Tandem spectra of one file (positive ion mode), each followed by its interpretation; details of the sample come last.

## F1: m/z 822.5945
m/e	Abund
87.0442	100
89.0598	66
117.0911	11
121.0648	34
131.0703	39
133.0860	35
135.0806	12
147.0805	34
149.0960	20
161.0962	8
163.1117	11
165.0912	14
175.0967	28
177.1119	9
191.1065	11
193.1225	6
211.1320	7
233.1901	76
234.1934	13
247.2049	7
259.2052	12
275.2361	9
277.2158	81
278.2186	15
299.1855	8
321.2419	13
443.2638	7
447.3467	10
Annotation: C43H84NO13+; most likely C43H80O13 as [M+NH4]+. No structure assigned. Confidence 0.79. Elutes at 659 s.
Assigned peaks: m/z 87.0442 C4H7O2+; m/z 89.0598 C4H9O2+; m/z 117.0911 C6H13O2+; m/z 121.0648 C8H9O+; m/z 131.0703 C6H11O3+; m/z 133.0860 C6H13O3+; m/z 135.0806 C9H11O+; m/z 147.0805 C10H11O+; m/z 149.0960 C10H13O+; m/z 161.0962 C11H13O+; m/z 163.1117 C11H15O+; m/z 165.0912 C10H13O2+; m/z 175.0967 C8H15O4+; m/z 177.1119 C8H17O4+; m/z 191.1065 C12H15O2+; m/z 193.1225 C12H17O2+; m/z 211.1320 C12H19O3+; m/z 233.1901 C16H25O+; m/z 247.2049 C17H27O+; m/z 259.2052 C18H27O+; m/z 275.2361 C19H31O+; m/z 277.2158 C18H29O2+; m/z 299.1855 C16H27O5+; m/z 321.2419 C20H33O3+; m/z 443.2638 C23H39O8+; m/z 447.3467 C28H47O4+

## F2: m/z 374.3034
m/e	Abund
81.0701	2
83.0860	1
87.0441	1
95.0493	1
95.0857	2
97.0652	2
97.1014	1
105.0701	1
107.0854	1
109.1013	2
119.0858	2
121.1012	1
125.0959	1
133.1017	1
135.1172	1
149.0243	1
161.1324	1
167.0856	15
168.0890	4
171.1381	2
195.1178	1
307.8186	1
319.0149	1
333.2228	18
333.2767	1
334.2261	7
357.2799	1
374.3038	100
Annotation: The ion is C22H41NNaO2+. Another ion of the same compound would help confirm this. Elutes at 663 s.

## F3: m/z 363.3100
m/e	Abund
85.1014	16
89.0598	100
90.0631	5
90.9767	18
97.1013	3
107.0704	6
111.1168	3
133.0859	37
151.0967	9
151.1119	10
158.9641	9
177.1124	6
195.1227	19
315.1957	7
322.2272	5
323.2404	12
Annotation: [M+H]+ of C20H42O5; a weak lead is 3,6,9,12-Tetraoxatetracosan-1-ol, CCCCCCCCCCCCOCCOCCOCCOCCO or something close to it. Confidence 0.56. Elutes at 654 s.
Ranked candidates for C20H42O5 [M+H]+: 3,6,9,12-Tetraoxatetracosan-1-ol, CCCCCCCCCCCCOCCOCCOCCOCCO (0.29); 2-[2-[2-[2-(3-methylundecoxy)ethoxy]ethoxy]ethoxy]ethanol, CCCCCCCCC(C)CCOCCOCCOCCOCCO (0.03); other (0.68)
Assigned peaks: m/z 85.1014 C6H13+; m/z 107.0704 C4H11O3+; m/z 151.0967 C6H15O4+; m/z 151.1119 C10H15O+; m/z 195.1227 C8H19O5+

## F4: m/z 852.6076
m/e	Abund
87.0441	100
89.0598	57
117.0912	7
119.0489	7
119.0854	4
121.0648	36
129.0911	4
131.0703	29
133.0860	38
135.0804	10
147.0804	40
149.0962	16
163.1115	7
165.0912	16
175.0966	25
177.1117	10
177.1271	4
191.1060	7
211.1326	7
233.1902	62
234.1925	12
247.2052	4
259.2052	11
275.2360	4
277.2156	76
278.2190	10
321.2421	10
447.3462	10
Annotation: Best ion formula, uncertain: C44H86NO14+. Confidence 0.55. Elutes at 650 s.
Assigned peaks: m/z 87.0441 C4H7O2+; m/z 89.0598 C4H9O2+; m/z 117.0912 C6H13O2+; m/z 119.0489 C8H7O+; m/z 119.0854 C9H11+; m/z 121.0648 C8H9O+; m/z 131.0703 C6H11O3+; m/z 133.0860 C6H13O3+; m/z 135.0804 C9H11O+; m/z 147.0804 C10H11O+; m/z 149.0962 C10H13O+; m/z 163.1115 C11H15O+; m/z 165.0912 C10H13O2+; m/z 175.0966 C8H15O4+; m/z 177.1117 C8H17O4+; m/z 191.1060 C12H15O2+; m/z 211.1326 C12H19O3+; m/z 233.1902 C16H25O+; m/z 259.2052 C18H27O+; m/z 277.2156 C18H29O2+; m/z 321.2421 C20H33O3+; m/z 447.3462 C28H47O4+

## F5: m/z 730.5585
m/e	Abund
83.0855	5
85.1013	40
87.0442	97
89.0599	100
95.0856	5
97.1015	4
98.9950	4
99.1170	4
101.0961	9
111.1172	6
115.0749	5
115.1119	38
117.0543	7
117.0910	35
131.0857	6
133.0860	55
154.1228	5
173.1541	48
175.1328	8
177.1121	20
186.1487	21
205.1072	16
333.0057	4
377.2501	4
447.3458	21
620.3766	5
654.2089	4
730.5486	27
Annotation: Low-mass fragments fit 131.0857 C10H11+, 117.0543 C5H9O3+, 111.1172 C8H15+, 95.0856 C7H11+, 89.0599 C4H9O2+, 87.0442 C4H7O2+, 85.1013 C6H13+. Commonly read as 89.0599 (polyethylene glycol unit), though other structures fit. Formula: undetermined. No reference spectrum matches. Elutes at 664 s.

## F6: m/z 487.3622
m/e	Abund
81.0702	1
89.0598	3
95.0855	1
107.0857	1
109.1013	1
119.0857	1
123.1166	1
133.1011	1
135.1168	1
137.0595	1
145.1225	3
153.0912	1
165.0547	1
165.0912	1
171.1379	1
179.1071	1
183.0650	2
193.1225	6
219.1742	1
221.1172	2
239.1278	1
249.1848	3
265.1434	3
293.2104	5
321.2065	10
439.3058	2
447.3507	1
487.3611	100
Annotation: Best ion formula, uncertain: C25H52NaO7+. Another ion of the same compound would help confirm this. Confidence 0.52. Elutes at 658 s.
Assigned peaks: m/z 81.0702 C6H9+; m/z 95.0855 C7H11+; m/z 107.0857 C8H11+; m/z 109.1013 C8H13+; m/z 119.0857 C9H11+; m/z 123.1166 C9H15+; m/z 133.1011 C10H13+; m/z 135.1168 C10H15+; m/z 137.0595 C8H9O2+; m/z 145.1225 C8H17O2+; m/z 153.0912 C9H13O2+; m/z 165.0912 C10H13O2+; m/z 171.1379 C10H19O2+; m/z 179.1071 C11H15O2+; m/z 193.1225 C12H17O2+; m/z 219.1742 C15H23O+; m/z 249.1848 C16H25O2+; m/z 487.3611 precursor

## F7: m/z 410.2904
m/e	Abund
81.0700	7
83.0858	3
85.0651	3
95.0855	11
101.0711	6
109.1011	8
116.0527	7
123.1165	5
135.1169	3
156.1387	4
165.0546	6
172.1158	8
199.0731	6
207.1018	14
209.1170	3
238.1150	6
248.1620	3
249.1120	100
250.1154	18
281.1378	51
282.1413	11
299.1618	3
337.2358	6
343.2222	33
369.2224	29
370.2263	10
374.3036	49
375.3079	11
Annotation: Best ion formula, uncertain: C23H40NO5+. Some main peaks are unassigned, so the spectrum may be mixed. Elutes at 664 s.

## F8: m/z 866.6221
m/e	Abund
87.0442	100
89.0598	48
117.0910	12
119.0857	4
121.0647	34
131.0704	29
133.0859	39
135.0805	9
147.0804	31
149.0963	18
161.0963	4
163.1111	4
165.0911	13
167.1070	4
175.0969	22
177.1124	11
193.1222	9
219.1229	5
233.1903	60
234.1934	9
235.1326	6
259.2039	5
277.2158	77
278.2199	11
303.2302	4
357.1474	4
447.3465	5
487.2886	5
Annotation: Best ion formula, uncertain: C45H88NO14+. Confidence 0.54. Elutes at 658 s.
Assigned peaks: m/z 87.0442 C4H7O2+; m/z 89.0598 C4H9O2+; m/z 117.0910 C6H13O2+; m/z 121.0647 C8H9O+; m/z 131.0704 C6H11O3+; m/z 133.0859 C6H13O3+; m/z 135.0805 C9H11O+; m/z 147.0804 C10H11O+; m/z 149.0963 C10H13O+; m/z 163.1111 C11H15O+; m/z 165.0911 C10H13O2+; m/z 175.0969 C8H15O4+; m/z 177.1124 C8H17O4+; m/z 193.1222 C12H17O2+; m/z 219.1229 C10H19O5+; m/z 233.1903 C16H25O+; m/z 235.1326 C14H19O3+; m/z 277.2158 C18H29O2+; m/z 357.1474 C24H21O3+; m/z 447.3465 C28H47O4+

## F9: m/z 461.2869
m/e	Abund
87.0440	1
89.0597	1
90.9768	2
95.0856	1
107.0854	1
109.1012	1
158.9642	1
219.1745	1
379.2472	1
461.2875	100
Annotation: Best ion formula, uncertain: C25H42NaO6+. Another ion of the same compound would help confirm this. Confidence 0.87. Elutes at 648 s.
Assigned peaks: m/z 87.0440 C4H7O2+; m/z 95.0856 C7H11+; m/z 107.0854 C8H11+; m/z 109.1012 C8H13+; m/z 219.1745 C15H23O+; m/z 461.2875 precursor

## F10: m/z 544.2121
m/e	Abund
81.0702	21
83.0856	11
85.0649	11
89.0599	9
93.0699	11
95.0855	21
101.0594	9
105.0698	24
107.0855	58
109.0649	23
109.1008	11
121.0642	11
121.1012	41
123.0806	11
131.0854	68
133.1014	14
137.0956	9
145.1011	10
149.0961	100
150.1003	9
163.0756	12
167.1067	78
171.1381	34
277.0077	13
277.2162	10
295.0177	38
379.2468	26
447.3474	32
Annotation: Low-mass fragments fit 145.1011 C11H13+, 133.1014 C10H13+, 131.0854 C10H11+, 121.1012 C9H13+, 109.1008 C8H13+, 107.0855 C8H11+, 105.0698 C8H9+, 95.0855 C7H11+, 93.0699 C7H9+, 89.0599 C4H9O2+, 83.0856 C6H11+, 81.0702 C6H9+. Formula: undetermined. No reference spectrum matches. Elutes at 660 s.

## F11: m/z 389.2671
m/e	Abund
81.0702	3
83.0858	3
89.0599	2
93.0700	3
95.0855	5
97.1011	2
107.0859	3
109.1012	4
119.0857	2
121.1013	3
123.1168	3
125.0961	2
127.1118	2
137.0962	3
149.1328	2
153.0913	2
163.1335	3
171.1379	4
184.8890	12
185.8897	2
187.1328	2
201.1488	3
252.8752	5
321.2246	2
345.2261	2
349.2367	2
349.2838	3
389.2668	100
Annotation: Best ion formula, uncertain: C22H38NaO4+. Another ion of the same compound would help confirm this. Confidence 0.75. Elutes at 651 s.
Assigned peaks: m/z 81.0702 C6H9+; m/z 83.0858 C6H11+; m/z 93.0700 C7H9+; m/z 95.0855 C7H11+; m/z 97.1011 C7H13+; m/z 107.0859 C8H11+; m/z 109.1012 C8H13+; m/z 119.0857 C9H11+; m/z 121.1013 C9H13+; m/z 123.1168 C9H15+; m/z 125.0961 C8H13O+; m/z 127.1118 C8H15O+; m/z 137.0962 C9H13O+; m/z 149.1328 C11H17+; m/z 153.0913 C9H13O2+; m/z 163.1335 C8H19O3+; m/z 171.1379 C10H19O2+; m/z 187.1328 C10H19O3+; m/z 201.1488 C11H21O3+; m/z 389.2668 precursor

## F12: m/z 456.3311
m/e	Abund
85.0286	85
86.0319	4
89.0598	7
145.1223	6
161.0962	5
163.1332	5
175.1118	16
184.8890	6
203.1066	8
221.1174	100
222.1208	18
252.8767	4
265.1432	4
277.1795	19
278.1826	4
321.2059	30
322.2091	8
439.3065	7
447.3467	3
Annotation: Best ion formula, uncertain: C25H46NO6+. Confidence 0.88. Elutes at 647 s.
Assigned peaks: m/z 85.0286 C4H5O2+; m/z 145.1223 C8H17O2+; m/z 161.0962 C11H13O+; m/z 163.1332 C8H19O3+; m/z 175.1118 C12H15O+; m/z 203.1066 C13H15O2+; m/z 221.1174 C13H17O3+; m/z 439.3065 C25H43O6+

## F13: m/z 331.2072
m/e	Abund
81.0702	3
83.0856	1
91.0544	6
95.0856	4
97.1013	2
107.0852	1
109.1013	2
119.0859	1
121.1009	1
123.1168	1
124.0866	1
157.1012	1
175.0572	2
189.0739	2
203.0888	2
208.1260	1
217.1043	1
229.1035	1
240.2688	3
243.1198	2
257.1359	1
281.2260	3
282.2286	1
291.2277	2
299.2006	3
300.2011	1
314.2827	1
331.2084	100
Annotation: Best ion formula, uncertain: C19H32NaOS+. Another ion of the same compound would help confirm this. Confidence 0.81. Elutes at 646 s.
Assigned peaks: m/z 81.0702 C6H9+; m/z 83.0856 C6H11+; m/z 91.0544 C7H7+; m/z 95.0856 C7H11+; m/z 97.1013 C7H13+; m/z 107.0852 C8H11+; m/z 109.1013 C8H13+; m/z 119.0859 C9H11+; m/z 121.1009 C9H13+; m/z 123.1168 C9H15+; m/z 157.1012 C12H13+; m/z 229.1035 C13H18NaS+; m/z 331.2084 precursor

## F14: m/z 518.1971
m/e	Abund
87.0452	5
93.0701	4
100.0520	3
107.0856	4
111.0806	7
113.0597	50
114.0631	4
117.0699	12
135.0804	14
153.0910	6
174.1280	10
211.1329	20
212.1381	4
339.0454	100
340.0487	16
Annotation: Low-mass fragments fit 174.1280 C12H16N+, 117.0699 C9H9+. Tentative formulas, best first: C21H32N3O12+ (score 0.19, explains 90%). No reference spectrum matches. Elutes at 649 s.

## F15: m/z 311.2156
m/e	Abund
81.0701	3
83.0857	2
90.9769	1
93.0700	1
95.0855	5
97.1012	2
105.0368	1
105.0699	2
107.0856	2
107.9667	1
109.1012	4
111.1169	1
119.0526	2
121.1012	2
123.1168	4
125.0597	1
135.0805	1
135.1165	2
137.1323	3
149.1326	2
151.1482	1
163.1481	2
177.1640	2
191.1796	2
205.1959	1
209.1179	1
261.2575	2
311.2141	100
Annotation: Low-mass fragments fit 163.1481 C12H19+, 151.1482 C11H19+, 149.1326 C11H17+, 137.1323 C10H17+, 135.1165 C10H15+, 123.1168 C9H15+, 121.1012 C9H13+, 111.1169 C8H15+, 109.1012 C8H13+, 107.0856 C8H11+, 105.0699 C8H9+, 97.1012 C7H13+, 95.0855 C7H11+, 93.0700 C7H9+, 83.0857 C6H11+, 81.0701 C6H9+. Formula: undetermined. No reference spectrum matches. Elutes at 649 s.

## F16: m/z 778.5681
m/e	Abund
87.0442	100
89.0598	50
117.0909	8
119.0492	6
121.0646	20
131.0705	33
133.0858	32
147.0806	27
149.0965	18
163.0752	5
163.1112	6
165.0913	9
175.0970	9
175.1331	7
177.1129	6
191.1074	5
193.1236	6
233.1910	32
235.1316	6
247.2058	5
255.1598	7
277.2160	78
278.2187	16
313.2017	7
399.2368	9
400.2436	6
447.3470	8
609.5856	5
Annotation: Best ion formula, uncertain: C41H80NO12+. Confidence 0.80. Elutes at 662 s.
Assigned peaks: m/z 87.0442 C4H7O2+; m/z 117.0909 C6H13O2+; m/z 119.0492 C8H7O+; m/z 121.0646 C8H9O+; m/z 131.0705 C6H11O3+; m/z 147.0806 C10H11O+; m/z 149.0965 C10H13O+; m/z 163.0752 C10H11O2+; m/z 163.1112 C11H15O+; m/z 165.0913 C10H13O2+; m/z 175.0970 C8H15O4+; m/z 175.1331 C9H19O3+; m/z 191.1074 C12H15O2+; m/z 193.1236 C12H17O2+; m/z 233.1910 C16H25O+; m/z 235.1316 C14H19O3+; m/z 247.2058 C17H27O+; m/z 255.1598 C14H23O4+; m/z 277.2160 C18H29O2+; m/z 313.2017 C17H29O5+; m/z 399.2368 C21H35O7+; m/z 609.5856 C39H77O4+

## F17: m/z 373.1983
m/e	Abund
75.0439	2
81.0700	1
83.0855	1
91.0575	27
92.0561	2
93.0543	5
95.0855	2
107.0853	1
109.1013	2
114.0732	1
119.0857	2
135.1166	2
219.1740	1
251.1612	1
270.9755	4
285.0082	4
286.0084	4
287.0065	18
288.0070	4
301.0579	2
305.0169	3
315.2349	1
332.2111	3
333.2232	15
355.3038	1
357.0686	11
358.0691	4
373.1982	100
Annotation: Low-mass fragments fit 135.1166 C10H15+, 119.0857 C9H11+, 109.1013 C8H13+, 107.0853 C8H11+, 95.0855 C7H11+, 93.0543 C3H9O3+, 81.0700 C6H9+, 75.0439 C3H7O2+. Formula: undetermined. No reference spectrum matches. Elutes at 652 s.

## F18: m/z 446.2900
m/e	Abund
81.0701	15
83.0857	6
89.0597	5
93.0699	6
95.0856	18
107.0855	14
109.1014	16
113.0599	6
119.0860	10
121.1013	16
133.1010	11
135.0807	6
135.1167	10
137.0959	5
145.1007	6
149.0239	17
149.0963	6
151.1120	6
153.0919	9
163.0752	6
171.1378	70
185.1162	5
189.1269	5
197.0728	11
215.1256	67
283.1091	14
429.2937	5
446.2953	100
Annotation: Low-mass fragments fit 145.1007 C11H13+, 135.1167 C10H15+, 133.1010 C10H13+, 121.1013 C9H13+, 119.0860 C9H11+, 109.1014 C8H13+, 107.0855 C8H11+, 95.0856 C7H11+, 93.0699 C7H9+, 89.0597 C4H9O2+, 83.0857 C6H11+, 81.0701 C6H9+. Formula: undetermined. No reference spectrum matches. Elutes at 658 s.

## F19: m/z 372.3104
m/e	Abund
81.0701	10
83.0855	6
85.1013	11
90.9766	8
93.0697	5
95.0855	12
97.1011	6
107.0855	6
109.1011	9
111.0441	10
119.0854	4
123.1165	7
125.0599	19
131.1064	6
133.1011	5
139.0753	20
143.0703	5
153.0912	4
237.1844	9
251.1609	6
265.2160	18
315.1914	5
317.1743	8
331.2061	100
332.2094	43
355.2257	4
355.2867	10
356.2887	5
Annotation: Best ion formula, uncertain: C21H42NO4+. Some main peaks are unassigned, so the spectrum may be mixed. Elutes at 648 s.

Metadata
Source given for the study: environmental samples
Mass spectrometer: Q Exactive
Preparation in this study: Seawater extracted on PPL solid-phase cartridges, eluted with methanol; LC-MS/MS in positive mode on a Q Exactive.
Sample metadata: extract: PPL solid-phase extraction; material: seawater dissolved organic matter; method: positive mode
Project: Marine DOM Hawaii K-Bay Survey
